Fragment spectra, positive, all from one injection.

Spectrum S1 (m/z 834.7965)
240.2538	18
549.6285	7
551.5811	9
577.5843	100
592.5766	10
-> Ion formula probably C53H104NO5+. This scan alone may not settle the call. Confidence 0.79. Retention 1734 s.
Peak formulas, by exact mass: 551.5811 = C37H75O2+

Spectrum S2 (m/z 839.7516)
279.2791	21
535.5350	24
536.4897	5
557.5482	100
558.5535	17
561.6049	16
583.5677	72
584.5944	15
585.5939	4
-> Ion formula probably C53H100NaO5+. Another ion of the same compound would help confirm this. Retention 1734 s.

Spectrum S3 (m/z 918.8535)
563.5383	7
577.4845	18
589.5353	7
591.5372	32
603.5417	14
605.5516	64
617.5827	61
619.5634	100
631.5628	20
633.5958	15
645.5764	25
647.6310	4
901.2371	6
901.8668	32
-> Composition C58H112NO6+; not identified further. Retention 1736 s.

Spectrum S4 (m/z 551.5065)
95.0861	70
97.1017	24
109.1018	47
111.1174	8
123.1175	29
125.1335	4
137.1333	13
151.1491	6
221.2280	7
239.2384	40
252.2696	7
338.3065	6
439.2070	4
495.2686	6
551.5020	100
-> Composition C35H67O4+; not identified further. Class: Glycerolipids. Confidence 1.00. Retention 1736 s.
Peak formulas, by exact mass: 95.0861 = C7H11+; 97.1017 = C7H13+; 109.1018 = C8H13+; 111.1174 = C8H15+; 123.1175 = C9H15+; 125.1335 = C9H17+; 137.1333 = C10H17+; 151.1491 = C11H19+; 221.2280 = C16H29+; 239.2384 = C16H31O+; 551.5020 = C35H67O4+ precursor

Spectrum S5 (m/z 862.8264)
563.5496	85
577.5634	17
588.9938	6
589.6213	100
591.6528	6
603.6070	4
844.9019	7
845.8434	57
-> Ion formula probably C55H108NO5+. Retention 1738 s.

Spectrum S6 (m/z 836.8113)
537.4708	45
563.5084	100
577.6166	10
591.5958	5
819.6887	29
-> Composition C53H106NO5+; not identified further. This scan alone may not settle the call. Much of the strong signal is not assigned to this ion. Retention 1739 s.

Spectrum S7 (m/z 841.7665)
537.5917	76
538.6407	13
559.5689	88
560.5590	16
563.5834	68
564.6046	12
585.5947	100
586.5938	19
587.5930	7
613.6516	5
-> Ion formula probably C53H102NaO5+. Another ion of the same compound would help confirm this. Retention 1740 s.

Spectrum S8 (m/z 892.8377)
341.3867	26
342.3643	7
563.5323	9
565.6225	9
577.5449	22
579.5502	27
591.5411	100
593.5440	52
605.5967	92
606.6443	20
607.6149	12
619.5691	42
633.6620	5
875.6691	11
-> Composition C56H110NO6+; not identified further. Retention 1740 s.

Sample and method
Species: Homo sapiens
Acquired on: LTQ Orbitrap Velos
Material: cells
Strain: HEK293T
Time: 48 h
Treatment: viral protein orf8 plasmid
Study: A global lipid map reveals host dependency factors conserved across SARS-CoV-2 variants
